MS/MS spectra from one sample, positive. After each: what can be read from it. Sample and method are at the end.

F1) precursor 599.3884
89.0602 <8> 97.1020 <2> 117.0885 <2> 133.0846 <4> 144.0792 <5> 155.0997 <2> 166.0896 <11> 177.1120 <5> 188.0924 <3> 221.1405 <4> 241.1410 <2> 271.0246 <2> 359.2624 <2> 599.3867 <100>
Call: By mass alone: 97.1020 C7H13+, 89.0602 C4H9O2+. No confident formula. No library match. Retention 6.5 min.

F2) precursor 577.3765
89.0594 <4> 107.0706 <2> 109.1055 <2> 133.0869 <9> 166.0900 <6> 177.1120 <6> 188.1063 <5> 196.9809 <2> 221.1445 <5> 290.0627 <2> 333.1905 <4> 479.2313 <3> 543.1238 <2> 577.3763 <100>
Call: By mass alone: 107.0706 C4H11O3+, 89.0594 C4H9O2+. No confident formula. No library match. Retention 6.5 min.

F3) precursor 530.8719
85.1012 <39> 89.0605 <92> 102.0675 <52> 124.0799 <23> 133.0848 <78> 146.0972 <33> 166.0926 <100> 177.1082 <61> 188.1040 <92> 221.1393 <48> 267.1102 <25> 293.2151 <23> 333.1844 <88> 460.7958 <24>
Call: By mass alone: 146.0972 C10H12N+, 89.0605 C4H9O2+, 85.1012 C6H13+. No confident formula. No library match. Retention 6.6 min.

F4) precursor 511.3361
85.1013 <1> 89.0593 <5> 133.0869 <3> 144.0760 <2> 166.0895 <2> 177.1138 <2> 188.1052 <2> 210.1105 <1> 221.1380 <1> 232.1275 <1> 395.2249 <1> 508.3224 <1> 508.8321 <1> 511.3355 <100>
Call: By mass alone: 144.0760 C5H10N3O2+, 89.0593 C4H9O2+, 85.1013 C6H13+. No confident formula. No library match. Retention 6.6 min.

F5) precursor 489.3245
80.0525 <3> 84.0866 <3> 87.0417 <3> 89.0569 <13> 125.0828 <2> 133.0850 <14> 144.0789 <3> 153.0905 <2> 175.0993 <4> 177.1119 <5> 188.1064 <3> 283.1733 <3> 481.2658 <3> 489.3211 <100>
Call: No confident formula. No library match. Retention 6.6 min.

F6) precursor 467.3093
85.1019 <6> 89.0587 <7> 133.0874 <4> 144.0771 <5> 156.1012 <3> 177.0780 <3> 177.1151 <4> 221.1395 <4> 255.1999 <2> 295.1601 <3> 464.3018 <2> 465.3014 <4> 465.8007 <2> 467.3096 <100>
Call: By mass alone: 89.0587 C4H9O2+, 85.1019 C6H13+. No confident formula. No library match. Retention 6.6 min.

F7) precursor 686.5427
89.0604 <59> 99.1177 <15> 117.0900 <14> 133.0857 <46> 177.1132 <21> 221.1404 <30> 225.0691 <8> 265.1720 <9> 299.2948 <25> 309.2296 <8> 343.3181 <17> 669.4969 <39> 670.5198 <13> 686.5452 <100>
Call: Ion formula probably C35H76NO11+. (p = 0.64). Retention 6.8 min.
Annotated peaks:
- 89.0604 C4H9O2+
- 99.1177 C7H15+
- 117.0900 C6H13O2+
- 133.0857 C6H13O3+
- 221.1404 C13H19NO2+•
- 299.2948 C19H39O2+
- 309.2296 C18H31NO3+•
- 343.3181 C21H43O3+
- 686.5452 C35H76NO11+ precursor

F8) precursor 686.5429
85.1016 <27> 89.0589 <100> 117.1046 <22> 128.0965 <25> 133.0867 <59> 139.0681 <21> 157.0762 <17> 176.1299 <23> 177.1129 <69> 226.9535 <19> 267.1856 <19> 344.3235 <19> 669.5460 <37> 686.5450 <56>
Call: Likely formula C35H72O11 ([M+NH4]+, ion C35H76NO11+). Likely class: Organooxygen compounds. (p = 0.74). Retention 6.8 min.
Annotated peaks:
- 85.1016 C6H13+
- 89.0589 C4H9O2+
- 133.0867 C6H13O3+
- 177.1129 C8H17O4+
- 686.5450 C35H76NO11+ precursor
Ranked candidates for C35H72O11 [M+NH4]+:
- CCCCCCCCCCCCCCCOCCOCCOCCOCCOCCOCCOCCOCCOCCOCCO: 0.39
- CCCCCCCCOCCOCCOCCOCCOCCOCCOCCOCCOCCOCCOCCCCCCC: 0.07
- something else: 0.54

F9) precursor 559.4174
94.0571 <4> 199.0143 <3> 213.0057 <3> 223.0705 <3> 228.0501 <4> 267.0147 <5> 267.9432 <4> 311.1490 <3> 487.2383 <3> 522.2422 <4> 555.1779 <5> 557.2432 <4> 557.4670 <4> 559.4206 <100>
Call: The ion is C29H60NaO8+. Another ion of the same compound would help confirm this. Retention 6.9 min.

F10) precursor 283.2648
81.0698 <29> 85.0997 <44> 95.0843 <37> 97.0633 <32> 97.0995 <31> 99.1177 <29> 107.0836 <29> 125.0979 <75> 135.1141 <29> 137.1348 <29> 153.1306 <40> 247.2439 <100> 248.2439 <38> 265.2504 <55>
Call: Ion formula probably C18H35O2+. This scan alone may not settle the call. Much of the strong signal is not assigned to this ion. Retention 7.0 min.

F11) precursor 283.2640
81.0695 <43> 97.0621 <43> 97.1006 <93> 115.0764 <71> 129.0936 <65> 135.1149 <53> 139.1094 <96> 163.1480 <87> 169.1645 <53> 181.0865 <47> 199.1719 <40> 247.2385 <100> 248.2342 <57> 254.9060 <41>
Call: Ion formula probably C18H35O2+. Much of the strong signal is not assigned to this ion. Retention 7.0 min.

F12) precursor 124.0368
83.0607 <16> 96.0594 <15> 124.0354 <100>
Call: Ion formula probably C4H7NNaO2+. This scan alone may not settle the call. Retention 7.1 min.

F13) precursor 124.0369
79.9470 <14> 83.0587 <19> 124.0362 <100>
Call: Ion formula probably C4H7NNaO2+. This scan alone may not settle the call. Retention 7.2 min.

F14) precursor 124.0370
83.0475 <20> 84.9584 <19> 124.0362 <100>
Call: Ion formula probably C4H7NNaO2+. This scan alone may not settle the call. Retention 7.2 min.

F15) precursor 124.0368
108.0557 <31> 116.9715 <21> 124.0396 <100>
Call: Ion formula probably C4H7NNaO2+. This scan alone may not settle the call. Retention 7.2 min.

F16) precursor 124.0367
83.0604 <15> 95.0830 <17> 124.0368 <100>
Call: Ion formula probably C4H7NNaO2+. This scan alone may not settle the call. Retention 7.2 min.

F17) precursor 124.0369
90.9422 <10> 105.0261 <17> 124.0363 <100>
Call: Ion formula probably C4H7NNaO2+. This scan alone may not settle the call. Retention 7.2 min.

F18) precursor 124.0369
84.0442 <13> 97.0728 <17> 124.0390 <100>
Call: Ion formula probably C4H7NNaO2+. This scan alone may not settle the call. Retention 7.2 min.

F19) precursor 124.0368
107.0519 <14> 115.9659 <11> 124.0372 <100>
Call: Ion formula probably C4H7NNaO2+. This scan alone may not settle the call. Retention 7.3 min.

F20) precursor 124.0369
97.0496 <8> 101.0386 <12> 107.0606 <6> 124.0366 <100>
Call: Ion formula probably C4H7NNaO2+. This scan alone may not settle the call. Retention 7.3 min.

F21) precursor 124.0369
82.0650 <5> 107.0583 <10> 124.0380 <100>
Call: Ion formula probably C4H7NNaO2+. This scan alone may not settle the call. Retention 7.3 min.

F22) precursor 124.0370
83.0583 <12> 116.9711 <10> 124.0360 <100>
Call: Ion formula probably C4H7NNaO2+. This scan alone may not settle the call. Retention 7.4 min.

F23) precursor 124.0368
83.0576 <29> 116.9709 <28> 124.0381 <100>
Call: Ion formula probably C4H7NNaO2+. This scan alone may not settle the call. Retention 7.4 min.

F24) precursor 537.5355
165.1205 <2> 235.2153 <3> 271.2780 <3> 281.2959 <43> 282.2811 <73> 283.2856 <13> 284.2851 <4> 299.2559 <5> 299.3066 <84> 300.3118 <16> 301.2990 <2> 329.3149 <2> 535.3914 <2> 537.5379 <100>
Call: [M+H]+ of C34H68N2O2; a weak lead is N-[2-(hexadecanoylamino)ethyl]hexadecanamide, CCCCCCCCCCCCCCCC(=O)NCCNC(=O)CCCCCCCCCCCCCCC or something close to it. Likely class: Fatty Acyls. (p = 0.65). Retention 7.4 min.
Annotated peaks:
- 281.2959 C18H37N2+
- 299.3066 C18H39N2O+
- 537.5379 C34H69N2O2+ precursor
Ranked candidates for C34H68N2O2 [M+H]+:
- N-[2-(hexadecanoylamino)ethyl]hexadecanamide, CCCCCCCCCCCCCCCC(=O)NCCNC(=O)CCCCCCCCCCCCCCC: 0.65
- something else: 0.35

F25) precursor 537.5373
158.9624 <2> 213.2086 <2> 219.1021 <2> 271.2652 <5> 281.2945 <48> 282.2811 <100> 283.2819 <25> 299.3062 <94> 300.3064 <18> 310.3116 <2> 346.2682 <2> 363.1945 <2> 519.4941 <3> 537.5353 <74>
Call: The ion is C34H69N2O2+. This scan alone may not settle the call. Retention 7.4 min.

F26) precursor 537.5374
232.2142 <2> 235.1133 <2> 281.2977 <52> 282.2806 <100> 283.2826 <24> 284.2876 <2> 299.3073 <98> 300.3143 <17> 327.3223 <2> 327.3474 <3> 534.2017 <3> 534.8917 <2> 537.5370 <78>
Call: [M+H]+ of C34H68N2O2; a weak lead is N-[2-(hexadecanoylamino)ethyl]hexadecanamide, CCCCCCCCCCCCCCCC(=O)NCCNC(=O)CCCCCCCCCCCCCCC or something close to it. Likely class: Fatty Acyls. (p = 0.66). Retention 7.5 min.
Annotated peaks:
- 282.2806 C18H36NO+
- 299.3073 C18H39N2O+
- 537.5370 C34H69N2O2+ precursor
Ranked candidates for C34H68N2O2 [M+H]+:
- N-[2-(hexadecanoylamino)ethyl]hexadecanamide, CCCCCCCCCCCCCCCC(=O)NCCNC(=O)CCCCCCCCCCCCCCC: 0.66
- something else: 0.34

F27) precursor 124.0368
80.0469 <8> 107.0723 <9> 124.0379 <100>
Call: Ion formula probably C4H7NNaO2+. This scan alone may not settle the call. Retention 7.5 min.

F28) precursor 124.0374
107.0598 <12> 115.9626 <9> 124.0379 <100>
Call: Ion formula probably C4H7NNaO2+. This scan alone may not settle the call. Retention 7.5 min.

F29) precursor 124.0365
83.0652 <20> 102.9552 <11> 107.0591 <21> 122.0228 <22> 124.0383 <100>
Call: Ion formula probably C4H7NNaO2+. This scan alone may not settle the call. Retention 7.6 min.
